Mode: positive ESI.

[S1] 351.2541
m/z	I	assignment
79.0544	0.44	C6H7+
80.0603	0.11
81.0697	0.56	C6H9+
83.0850	0.12	C6H11+
93.0695	1.00	C7H9+
95.0846	0.42	C7H11+
107.0851	0.15	C8H11+
108.0577	0.10
109.1017	0.21	C8H13+
119.0872	0.11
121.1019	0.67	C9H13+
122.1034	0.20
123.1201	0.12
133.1005	0.25	C10H13+
135.1163	0.43	C10H15+
137.0937	0.10
137.1305	0.25
149.1295	0.31
150.1324	0.19
163.1512	0.14
175.1471	0.18	C13H19+
177.1608	0.11
203.1797	0.17	C15H23+
217.1346	0.10
231.2104	0.47	C17H27+
249.2225	0.12	C17H29O+
290.2737	0.14
351.2564	0.13	C21H35O4+ precursor
Ion C21H35O4+, likely [M+H]+ of C21H34O4; structure open. Estimated probability 0.82. Eluted at 7.2 min.
Possible structures for C21H34O4 [M+H]+ (probability): C=CCCCCCC(OC(C)=O)C(CC=CCC=CCC)OC(C)=O (6%); CC(=O)OCC1CC=C(C2(C)CCCC(C)(C)C2)CC1COC(C)=O (5%); none of these (89%)

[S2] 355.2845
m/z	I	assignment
79.0530	0.04	C6H7+
81.0710	0.08	C6H9+
91.0550	0.05	C7H7+
93.0688	0.10	C7H9+
95.0851	0.20	C7H11+
97.1017	0.08	C7H13+
107.0855	0.08	C8H11+
109.1004	0.09	C8H13+
121.0993	0.11
123.1160	0.10	C9H15+
133.1018	0.09	C10H13+
135.1176	0.07	C10H15+
137.1322	0.06	C10H17+
147.1161	0.04	C11H15+
161.1335	0.07	C12H17+
163.1486	0.08	C12H19+
165.1651	0.06
175.1469	0.07	C13H19+
189.1638	0.08	C14H21+
245.2280	0.31	C18H29+
246.2337	0.12
259.2415	0.05	C19H31+ (C2H8O4 lost)
263.2352	0.58	C18H31O+ (C3H8O3 lost)
264.2416	0.11
277.2506	0.05	C19H33O+ (C2H6O3 lost)
337.2752	0.19	C21H37O3+ (H2O lost)
353.2661	1.00
355.2811	0.36	C21H39O4+ precursor
The ion is C21H39O4+. Estimated probability 1.00. Eluted at 6.8 min.

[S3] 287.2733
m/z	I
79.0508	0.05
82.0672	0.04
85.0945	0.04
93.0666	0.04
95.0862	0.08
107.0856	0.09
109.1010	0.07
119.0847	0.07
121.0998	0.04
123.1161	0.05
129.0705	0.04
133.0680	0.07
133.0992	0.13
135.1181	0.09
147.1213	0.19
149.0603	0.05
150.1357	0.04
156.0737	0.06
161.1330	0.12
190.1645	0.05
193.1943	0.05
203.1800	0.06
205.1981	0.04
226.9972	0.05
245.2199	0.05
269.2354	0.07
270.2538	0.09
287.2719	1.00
Tentative composition C21H35+. This scan alone may not settle the call. Eluted at 7.1 min.

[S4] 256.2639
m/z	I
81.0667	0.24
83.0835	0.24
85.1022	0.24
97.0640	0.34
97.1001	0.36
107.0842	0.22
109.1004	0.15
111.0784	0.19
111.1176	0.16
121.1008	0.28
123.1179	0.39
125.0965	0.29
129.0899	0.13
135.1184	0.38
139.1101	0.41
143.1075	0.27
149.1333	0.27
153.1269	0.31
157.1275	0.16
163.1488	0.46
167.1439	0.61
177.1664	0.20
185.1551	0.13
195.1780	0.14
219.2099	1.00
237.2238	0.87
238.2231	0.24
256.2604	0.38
The ion is C16H34NO+. This scan alone may not settle the call. Much of the strong signal is not assigned to this ion. Eluted at 7.0 min.

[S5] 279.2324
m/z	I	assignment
81.0695	0.43	C6H9+
95.0846	0.30	C7H11+
96.0930	0.04
97.0997	0.03
107.0820	0.06
109.1019	0.27	C8H13+
121.0996	0.08
123.0783	0.09
123.1168	0.40	C9H15+
135.1169	0.07	C10H15+
137.1313	0.15	C10H17+
138.1348	0.03
143.9918	0.03
147.1171	0.04	C11H15+
149.0912	0.03
151.1114	0.04	C10H15O+
151.1505	0.05
158.7994	0.04
161.1306	0.05
181.1236	0.04
187.0963	0.04
193.1551	0.04
195.1737	0.03	C13H23O+ (C5H8O lost)
209.1574	0.04
223.1691	0.09	C14H23O2+ (C4H8 lost)
243.2090	0.05	C18H27+ (2 H2O lost)
261.2285	0.07
279.2333	1.00	C18H31O2+ precursor
Likely the lipid FA 18:3 (C18H30O2, [M+H]+). Estimated probability 0.77. Eluted at 6.8 min.

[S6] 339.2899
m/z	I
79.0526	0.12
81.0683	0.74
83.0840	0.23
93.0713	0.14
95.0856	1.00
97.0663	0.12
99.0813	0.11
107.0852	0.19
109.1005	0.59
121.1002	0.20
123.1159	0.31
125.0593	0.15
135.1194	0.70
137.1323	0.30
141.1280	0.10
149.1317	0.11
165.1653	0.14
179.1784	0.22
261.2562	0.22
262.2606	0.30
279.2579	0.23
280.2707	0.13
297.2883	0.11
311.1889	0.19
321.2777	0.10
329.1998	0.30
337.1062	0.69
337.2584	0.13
The ion is C21H39O3+. Eluted at 7.0 min.

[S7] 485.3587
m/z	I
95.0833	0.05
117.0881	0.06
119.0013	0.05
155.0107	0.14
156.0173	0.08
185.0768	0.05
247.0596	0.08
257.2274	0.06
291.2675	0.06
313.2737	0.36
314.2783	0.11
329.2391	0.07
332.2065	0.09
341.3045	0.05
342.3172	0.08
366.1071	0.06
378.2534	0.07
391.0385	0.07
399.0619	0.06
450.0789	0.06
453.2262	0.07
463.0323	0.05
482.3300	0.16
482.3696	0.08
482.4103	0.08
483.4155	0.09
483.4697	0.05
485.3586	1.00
Tentative composition C31H49O4+. This scan alone may not settle the call. Eluted at 7.3 min.

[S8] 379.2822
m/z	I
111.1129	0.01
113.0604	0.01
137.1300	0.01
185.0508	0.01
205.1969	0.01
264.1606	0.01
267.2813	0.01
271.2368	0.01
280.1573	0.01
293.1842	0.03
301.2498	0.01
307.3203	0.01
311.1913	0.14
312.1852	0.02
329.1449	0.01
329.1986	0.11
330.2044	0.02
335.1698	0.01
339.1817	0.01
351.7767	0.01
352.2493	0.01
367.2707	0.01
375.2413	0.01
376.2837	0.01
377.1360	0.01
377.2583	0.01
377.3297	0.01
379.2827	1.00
Tentative composition C23H39O4+. This scan alone may not settle the call. Eluted at 7.0 min.

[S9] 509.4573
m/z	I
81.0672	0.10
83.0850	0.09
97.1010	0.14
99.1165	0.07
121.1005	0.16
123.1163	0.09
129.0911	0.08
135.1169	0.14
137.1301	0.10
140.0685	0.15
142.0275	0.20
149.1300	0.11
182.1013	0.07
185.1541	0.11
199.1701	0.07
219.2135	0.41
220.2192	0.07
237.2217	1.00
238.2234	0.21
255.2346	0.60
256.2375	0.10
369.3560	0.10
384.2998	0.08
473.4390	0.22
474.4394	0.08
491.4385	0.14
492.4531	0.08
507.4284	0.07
The ion is C32H61O4+. This scan alone may not settle the call. Eluted at 7.0 min.

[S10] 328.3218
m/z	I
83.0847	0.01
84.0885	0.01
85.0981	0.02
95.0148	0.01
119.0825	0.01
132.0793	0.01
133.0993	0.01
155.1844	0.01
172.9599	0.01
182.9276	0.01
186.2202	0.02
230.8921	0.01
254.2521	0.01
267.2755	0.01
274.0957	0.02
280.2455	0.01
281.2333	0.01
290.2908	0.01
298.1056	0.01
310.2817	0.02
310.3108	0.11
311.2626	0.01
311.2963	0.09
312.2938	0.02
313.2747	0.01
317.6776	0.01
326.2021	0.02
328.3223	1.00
Ion C20H42NO2+, likely [M+H]+ of C20H41NO2; structure open. Eluted at 7.3 min.

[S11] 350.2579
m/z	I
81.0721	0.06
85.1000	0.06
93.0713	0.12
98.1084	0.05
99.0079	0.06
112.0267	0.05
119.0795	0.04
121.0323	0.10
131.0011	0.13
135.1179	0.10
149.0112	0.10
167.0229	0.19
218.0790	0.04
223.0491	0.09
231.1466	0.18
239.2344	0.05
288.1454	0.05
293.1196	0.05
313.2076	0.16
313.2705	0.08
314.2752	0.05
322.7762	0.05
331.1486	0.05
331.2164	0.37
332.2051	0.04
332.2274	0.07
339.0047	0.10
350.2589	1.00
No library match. No confident formula. Small ions: 135.1179 C10H15+, 99.0079 C4H3O3+, 85.1000 C6H13+. Eluted at 7.0 min.

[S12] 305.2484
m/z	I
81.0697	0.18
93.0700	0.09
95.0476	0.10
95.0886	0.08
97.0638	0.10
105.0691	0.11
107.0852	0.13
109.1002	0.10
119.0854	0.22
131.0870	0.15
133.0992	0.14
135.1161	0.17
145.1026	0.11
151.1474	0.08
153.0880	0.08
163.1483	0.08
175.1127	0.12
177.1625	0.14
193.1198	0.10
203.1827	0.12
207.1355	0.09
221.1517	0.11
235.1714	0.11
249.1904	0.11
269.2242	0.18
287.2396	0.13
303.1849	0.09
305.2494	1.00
The ion is C20H33O2+. Eluted at 7.1 min.

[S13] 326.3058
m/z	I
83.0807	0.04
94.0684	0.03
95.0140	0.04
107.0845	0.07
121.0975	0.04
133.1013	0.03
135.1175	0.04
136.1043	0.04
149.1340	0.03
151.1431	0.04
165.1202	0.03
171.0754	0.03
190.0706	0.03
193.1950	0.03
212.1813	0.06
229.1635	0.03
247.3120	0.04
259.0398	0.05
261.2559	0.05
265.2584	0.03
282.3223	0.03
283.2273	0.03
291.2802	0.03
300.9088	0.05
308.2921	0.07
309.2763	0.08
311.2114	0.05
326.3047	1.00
Ion C20H40NO2+, likely [M+H]+ of C20H39NO2; structure open. Eluted at 6.8 min.

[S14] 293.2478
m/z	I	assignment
77.0295	0.06
81.0693	0.57	C6H9+
82.0751	0.06
83.0860	0.07	C6H11+
84.0778	0.06
93.0604	0.06
95.0397	0.08
95.0850	1.00	C7H11+
96.0884	0.13
109.0781	0.06
109.1005	0.39	C8H13+
110.1034	0.18
111.1167	0.10	C8H15+
119.0832	0.08
123.1131	0.22
135.1150	0.09
136.1208	0.11
137.1339	0.14
149.1356	0.08
163.1571	0.15
177.0264	0.06
178.1691	0.09
193.1289	0.06
205.9148	0.07
233.2293	0.13
254.2657	0.07
274.1243	0.06
277.2534	0.07
A weak lead: FA 19:3, C19H32O2, [M+H]+. Estimated probability 0.58. Eluted at 6.9 min.

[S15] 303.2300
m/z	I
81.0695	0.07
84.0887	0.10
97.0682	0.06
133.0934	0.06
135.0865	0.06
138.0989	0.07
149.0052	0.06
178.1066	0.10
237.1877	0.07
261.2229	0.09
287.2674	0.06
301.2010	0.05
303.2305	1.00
Tentative composition C20H31O2+. This scan alone may not settle the call. Eluted at 7.1 min.

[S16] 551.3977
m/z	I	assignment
95.0859	0.04	C7H11+
112.0294	0.02
131.0019	0.05
149.0122	0.02
167.0230	0.04
197.1191	0.15
206.1224	0.06
215.1319	0.03
243.1418	0.05
263.2366	0.03
319.1948	0.06
337.2034	0.34
337.2742	0.02
338.2108	0.06
355.2149	0.06	C18H32N2O3P+
369.3331	0.03
374.1750	0.02
374.2585	1.00
374.7608	0.49
375.2607	0.20
375.7500	0.03
376.2597	0.03
376.7547	0.03
394.7711	0.05
395.2765	0.02
551.3945	0.06	C31H56N2O4P+ precursor
Tentative composition C31H56N2O4P+. Another ion of the same compound would help confirm this. Estimated probability 0.75. Eluted at 6.7 min.

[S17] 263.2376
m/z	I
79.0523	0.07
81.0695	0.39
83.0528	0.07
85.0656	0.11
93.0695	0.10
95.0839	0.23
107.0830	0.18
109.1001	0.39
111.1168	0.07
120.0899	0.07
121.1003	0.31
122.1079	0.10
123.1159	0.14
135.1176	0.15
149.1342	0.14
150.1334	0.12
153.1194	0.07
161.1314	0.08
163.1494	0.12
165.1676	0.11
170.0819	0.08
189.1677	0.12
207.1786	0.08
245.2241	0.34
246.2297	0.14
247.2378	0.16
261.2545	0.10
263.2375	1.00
The ion is C18H31O+. Eluted at 7.2 min.

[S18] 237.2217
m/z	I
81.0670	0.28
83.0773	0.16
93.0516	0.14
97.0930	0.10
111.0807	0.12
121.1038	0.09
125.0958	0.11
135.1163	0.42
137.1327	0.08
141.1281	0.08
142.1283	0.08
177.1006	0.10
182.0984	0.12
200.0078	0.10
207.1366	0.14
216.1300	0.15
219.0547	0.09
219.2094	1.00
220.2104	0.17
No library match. Ranked ion formulas (unconfirmed): C16H29O+ (score 0.91, explains 38%). If C16H29O+: assigned ions: 219.2094 C16H27+, 141.1281 C9H17O+, 137.1327 C10H17+, 135.1163 C10H15+, 125.0958 C8H13O+, 111.0807 C7H11O+. Neutral losses: H2O to 219.2094. Eluted at 7.0 min.

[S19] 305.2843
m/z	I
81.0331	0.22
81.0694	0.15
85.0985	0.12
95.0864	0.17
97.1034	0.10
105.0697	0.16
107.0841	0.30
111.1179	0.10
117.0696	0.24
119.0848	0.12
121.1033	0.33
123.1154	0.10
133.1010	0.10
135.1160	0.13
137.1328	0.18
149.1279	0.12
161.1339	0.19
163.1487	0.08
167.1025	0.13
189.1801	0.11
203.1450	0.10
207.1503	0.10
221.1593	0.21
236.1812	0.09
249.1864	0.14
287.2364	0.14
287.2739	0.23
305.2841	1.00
Tentative composition C21H37O+. Eluted at 7.1 min.

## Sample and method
Organism or sample type: Homo sapiens
Acquired on: impact
Study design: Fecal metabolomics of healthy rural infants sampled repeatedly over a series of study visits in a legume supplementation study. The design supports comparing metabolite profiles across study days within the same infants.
Clinical group: healthy
Method: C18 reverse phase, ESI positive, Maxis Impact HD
Time: day 6
Extract: ethanol-water (9:1)
Material: feces
Dataset: Malawi Legume Study
MassIVE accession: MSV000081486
